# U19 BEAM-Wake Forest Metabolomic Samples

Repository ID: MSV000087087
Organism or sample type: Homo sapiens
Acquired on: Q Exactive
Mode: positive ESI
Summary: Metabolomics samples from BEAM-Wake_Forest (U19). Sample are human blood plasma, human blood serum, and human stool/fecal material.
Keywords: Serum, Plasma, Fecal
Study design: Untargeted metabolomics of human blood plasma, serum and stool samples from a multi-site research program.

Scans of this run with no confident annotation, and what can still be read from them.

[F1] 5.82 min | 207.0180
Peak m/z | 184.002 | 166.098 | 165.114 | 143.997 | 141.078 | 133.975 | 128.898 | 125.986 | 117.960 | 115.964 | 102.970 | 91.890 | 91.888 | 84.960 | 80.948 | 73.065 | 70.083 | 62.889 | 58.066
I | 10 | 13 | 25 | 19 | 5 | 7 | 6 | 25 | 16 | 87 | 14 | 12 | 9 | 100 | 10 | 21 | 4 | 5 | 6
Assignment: Reads as inorganic or metal-containing ion. (p = 0.80)

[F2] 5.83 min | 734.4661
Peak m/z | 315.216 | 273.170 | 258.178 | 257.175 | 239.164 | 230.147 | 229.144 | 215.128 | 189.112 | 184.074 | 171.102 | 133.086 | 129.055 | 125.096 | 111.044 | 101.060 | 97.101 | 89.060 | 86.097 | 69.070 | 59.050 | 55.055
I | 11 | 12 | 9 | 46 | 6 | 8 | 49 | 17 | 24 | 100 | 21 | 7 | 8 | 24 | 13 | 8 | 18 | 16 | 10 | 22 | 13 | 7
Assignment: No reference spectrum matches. No formula scored well. Fragments with one fitting formula: 171.102 C9H15O3+, 133.086 C6H13O3+, 129.055 C6H9O3+, 125.096 C8H13O+, 111.044 C6H7O2+, 101.060 C5H9O2+, 97.101 C7H13+, 89.060 C4H9O2+, 86.097 C5H12N+, 69.070 C5H9+, 59.050 C3H7O+, 55.055 C4H7+. Commonly read as 89.060 (polyethylene glycol unit), though other structures fit.

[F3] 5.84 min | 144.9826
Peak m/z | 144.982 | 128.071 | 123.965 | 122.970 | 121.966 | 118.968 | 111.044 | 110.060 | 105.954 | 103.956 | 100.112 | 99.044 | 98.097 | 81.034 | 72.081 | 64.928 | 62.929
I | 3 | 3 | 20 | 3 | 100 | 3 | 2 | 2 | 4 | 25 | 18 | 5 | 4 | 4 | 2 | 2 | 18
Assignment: Reads as inorganic or metal-containing ion. (p = 0.80)

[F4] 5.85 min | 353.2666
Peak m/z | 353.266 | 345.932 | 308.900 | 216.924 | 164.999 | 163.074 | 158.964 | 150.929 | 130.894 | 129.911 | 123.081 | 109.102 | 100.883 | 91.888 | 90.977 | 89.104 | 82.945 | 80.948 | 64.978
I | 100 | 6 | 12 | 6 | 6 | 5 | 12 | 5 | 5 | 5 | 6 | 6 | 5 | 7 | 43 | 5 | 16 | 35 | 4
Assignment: Best ion formula, uncertain: C19H38NaO4+. This ion alone may not settle the call. Much of the strong signal is not assigned to this ion.

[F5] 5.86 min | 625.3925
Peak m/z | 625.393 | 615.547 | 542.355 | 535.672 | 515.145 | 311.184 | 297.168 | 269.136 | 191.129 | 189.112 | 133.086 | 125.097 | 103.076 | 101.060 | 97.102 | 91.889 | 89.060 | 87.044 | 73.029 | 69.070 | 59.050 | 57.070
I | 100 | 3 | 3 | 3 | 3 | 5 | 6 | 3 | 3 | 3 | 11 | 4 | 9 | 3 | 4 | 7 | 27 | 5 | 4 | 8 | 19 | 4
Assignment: C32H58NaO10+; most likely C32H58O10 as [M+Na]+. No structure assigned. This ion alone may not settle the call. (p = 0.72).
Assigned peaks: 625.393 precursor; 311.184 C15H28NaO5+; 297.168 C14H26NaO5+; 269.136 C12H22NaO5+; 191.129 C9H19O4+; 189.112 C9H17O4+; 133.086 C6H13O3+; 125.097 C8H13O+; 103.076 C5H11O2+; 101.060 C5H9O2+; 97.102 C7H13+; 89.060 C4H9O2+; 87.044 C4H7O2+; 73.029 C3H5O2+; 69.070 C5H9+; 59.050 C3H7O+; 57.070 C4H9+

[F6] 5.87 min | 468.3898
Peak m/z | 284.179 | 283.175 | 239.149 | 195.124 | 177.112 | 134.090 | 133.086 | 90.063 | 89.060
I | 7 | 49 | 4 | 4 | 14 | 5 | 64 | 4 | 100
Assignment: C24H54NO7+; most likely C24H50O7 as [M+NH4]+. No structure assigned. Likely class: Organooxygen compounds. (p = 0.90).
Assigned peaks: 283.175 C12H27O7+; 195.124 C8H19O5+
Possible structures for C24H50O7 [M+NH4]+ (probability): Hexaethylene glycol monododecyl ether, CCCCCCCCCCCCOCCOCCOCCOCCOCCOCCO: 15%; CCCCCCCCCCC(C)OCCOCCOCCOCCOCCOCCO (in silico): 5%; CCCCCCCC(CCCC)OCCOCCOCCOCCOCCOCCO: 4%; other: 76%

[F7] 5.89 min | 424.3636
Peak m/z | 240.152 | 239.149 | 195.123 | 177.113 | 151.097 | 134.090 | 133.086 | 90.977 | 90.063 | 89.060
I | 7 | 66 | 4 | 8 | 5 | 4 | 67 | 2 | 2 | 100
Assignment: [M+NH4]+ of C22H46O6; probably Laureth-5, CCCCCCCCCCCCOCCOCCOCCOCCOCCO or a near isomer. Likely class: Organooxygen compounds. (p = 0.78).
Assigned peaks: 239.149 C10H23O6+; 151.097 C6H15O4+
Possible structures for C22H46O6 [M+NH4]+ (probability): Laureth-5, CCCCCCCCCCCCOCCOCCOCCOCCOCCO: 49%; CCCCCCCCCCC(C)OCCOCCOCCOCCOCCO: 17%; CCCCCCCCCC(CC)OCCOCCOCCOCCOCCO: 9%; CCCCCCCC(CCCC)OCCOCCOCCOCCOCCO: 4%; other: 21%

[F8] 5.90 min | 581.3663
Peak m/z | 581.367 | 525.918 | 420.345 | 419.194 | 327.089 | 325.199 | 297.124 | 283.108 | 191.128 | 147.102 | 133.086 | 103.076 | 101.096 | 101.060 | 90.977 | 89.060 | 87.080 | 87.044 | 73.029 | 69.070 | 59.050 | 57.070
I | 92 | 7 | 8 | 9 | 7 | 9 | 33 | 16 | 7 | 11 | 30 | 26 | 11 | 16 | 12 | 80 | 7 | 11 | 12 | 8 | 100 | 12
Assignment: C30H54NaO9+; most likely C30H54O9 as [M+Na]+. No structure assigned. This ion alone may not settle the call. (p = 0.86).
Assigned peaks: 581.367 precursor; 325.199 C16H30NaO5+; 191.128 C9H19O4+; 147.102 C7H15O3+; 133.086 C6H13O3+; 103.076 C5H11O2+; 101.096 C6H13O+; 101.060 C5H9O2+; 89.060 C4H9O2+; 87.080 C5H11O+; 87.044 C4H7O2+; 73.029 C3H5O2+; 69.070 C5H9+; 59.050 C3H7O+; 57.070 C4H9+

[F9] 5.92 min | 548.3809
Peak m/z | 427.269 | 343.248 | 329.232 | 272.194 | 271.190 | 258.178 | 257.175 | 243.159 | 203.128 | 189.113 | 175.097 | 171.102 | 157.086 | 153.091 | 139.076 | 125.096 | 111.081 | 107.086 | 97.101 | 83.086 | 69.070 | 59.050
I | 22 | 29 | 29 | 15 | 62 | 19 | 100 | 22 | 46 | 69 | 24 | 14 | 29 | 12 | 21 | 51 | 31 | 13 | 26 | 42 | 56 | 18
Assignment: C28H54NO9+; most likely C28H50O9 as [M+NH4]+. No structure assigned. (p = 0.87).
Assigned peaks: 343.248 C19H35O5+; 329.232 C18H33O5+; 271.190 C15H27O4+; 257.175 C14H25O4+; 243.159 C13H23O4+; 203.128 C10H19O4+; 189.113 C9H17O4+; 175.097 C8H15O4+; 171.102 C9H15O3+; 157.086 C8H13O3+; 153.091 C9H13O2+; 139.076 C8H11O2+; 125.096 C8H13O+; 111.081 C7H11O+; 107.086 C8H11+; 97.101 C7H13+; 83.086 C6H11+; 69.070 C5H9+; 59.050 C3H7O+

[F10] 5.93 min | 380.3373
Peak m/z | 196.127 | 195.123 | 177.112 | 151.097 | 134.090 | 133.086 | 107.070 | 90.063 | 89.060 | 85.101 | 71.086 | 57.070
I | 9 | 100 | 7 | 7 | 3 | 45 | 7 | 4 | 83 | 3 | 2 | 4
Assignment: [M+NH4]+ of C20H42O5; a weak lead is 3,6,9,12-Tetraoxatetracosan-1-ol, CCCCCCCCCCCCOCCOCCOCCOCCO or something close to it. Likely class: Organooxygen compounds. (p = 0.69).
Assigned peaks: 195.123 C8H19O5+; 151.097 C6H15O4+; 107.070 C4H11O3+
Possible structures for C20H42O5 [M+NH4]+ (probability): 3,6,9,12-Tetraoxatetracosan-1-ol, CCCCCCCCCCCCOCCOCCOCCOCCO: 69%; 2-[2-[2-(2-dodecan-2-yloxyethoxy)ethoxy]ethoxy]ethanol, CCCCCCCCCCC(C)OCCOCCOCCOCCO: 9%; 2-[2-[2-(2-dodecan-3-yloxyethoxy)ethoxy]ethoxy]ethanol, CCCCCCCCCC(CC)OCCOCCOCCOCCO: 6%; other: 16%

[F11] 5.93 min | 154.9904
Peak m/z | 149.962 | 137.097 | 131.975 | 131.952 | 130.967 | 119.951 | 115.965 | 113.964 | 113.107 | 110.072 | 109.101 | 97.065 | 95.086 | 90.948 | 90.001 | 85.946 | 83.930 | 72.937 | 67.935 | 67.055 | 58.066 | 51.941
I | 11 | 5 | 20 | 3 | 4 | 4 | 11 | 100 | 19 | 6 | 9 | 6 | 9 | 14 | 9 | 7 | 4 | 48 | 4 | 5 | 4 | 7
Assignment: Reads as inorganic or metal-containing ion. (p = 0.80)

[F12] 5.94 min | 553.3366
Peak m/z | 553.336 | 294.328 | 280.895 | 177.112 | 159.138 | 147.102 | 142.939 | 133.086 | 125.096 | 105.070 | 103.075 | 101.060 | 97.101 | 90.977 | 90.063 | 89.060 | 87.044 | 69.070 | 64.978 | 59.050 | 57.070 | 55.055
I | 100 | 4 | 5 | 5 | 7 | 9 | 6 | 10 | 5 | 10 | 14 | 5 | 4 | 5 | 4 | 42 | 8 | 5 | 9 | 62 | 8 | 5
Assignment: C28H50NaO9+; most likely C28H50O9 as [M+Na]+. No structure assigned. This ion alone may not settle the call. (p = 0.71).
Assigned peaks: 553.336 precursor; 177.112 C8H17O4+; 159.138 C9H19O2+; 147.102 C7H15O3+; 133.086 C6H13O3+; 125.096 C8H13O+; 105.070 C8H9+; 103.075 C5H11O2+; 101.060 C5H9O2+; 97.101 C7H13+; 89.060 C4H9O2+; 87.044 C4H7O2+; 69.070 C5H9+; 59.050 C3H7O+; 57.070 C4H9+; 55.055 C4H7+

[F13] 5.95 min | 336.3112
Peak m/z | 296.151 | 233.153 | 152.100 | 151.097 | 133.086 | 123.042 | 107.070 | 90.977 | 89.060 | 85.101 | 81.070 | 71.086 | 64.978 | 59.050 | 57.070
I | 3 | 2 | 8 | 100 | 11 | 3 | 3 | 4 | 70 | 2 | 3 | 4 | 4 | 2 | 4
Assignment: [M+NH4]+ of C18H38O4; probably Triethylene Glycol Monododecyl Ether, CCCCCCCCCCCCOCCOCCOCCO or a near isomer. Likely class: Organooxygen compounds. (p = 0.77).
Assigned peaks: 151.097 C6H15O4+; 57.070 C4H9+
Possible structures for C18H38O4 [M+NH4]+ (probability): Triethylene Glycol Monododecyl Ether, CCCCCCCCCCCCOCCOCCOCCO: 77%; 2-[2-(2-dodecan-2-yloxyethoxy)ethoxy]ethanol, CCCCCCCCCCC(C)OCCOCCOCCO: 5%; 2-[2-(2-dodecan-3-yloxyethoxy)ethoxy]ethanol, CCCCCCCCCC(CC)OCCOCCOCCO: 4%; other: 14%

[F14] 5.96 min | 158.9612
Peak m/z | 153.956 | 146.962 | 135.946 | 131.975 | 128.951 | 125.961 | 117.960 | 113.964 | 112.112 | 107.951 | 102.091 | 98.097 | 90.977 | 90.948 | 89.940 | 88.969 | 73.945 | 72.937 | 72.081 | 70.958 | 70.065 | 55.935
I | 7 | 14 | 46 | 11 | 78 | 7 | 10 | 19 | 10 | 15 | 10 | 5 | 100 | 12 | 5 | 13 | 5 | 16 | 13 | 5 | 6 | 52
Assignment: Reads as inorganic or metal-containing ion. (p = 0.80)

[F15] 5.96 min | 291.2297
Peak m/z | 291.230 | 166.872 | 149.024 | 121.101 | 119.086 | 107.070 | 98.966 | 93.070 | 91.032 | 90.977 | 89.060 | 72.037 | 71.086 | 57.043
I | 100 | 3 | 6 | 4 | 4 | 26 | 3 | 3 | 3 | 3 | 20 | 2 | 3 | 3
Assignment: Composition C17H32NaO2+; not identified further. This ion alone may not settle the call.
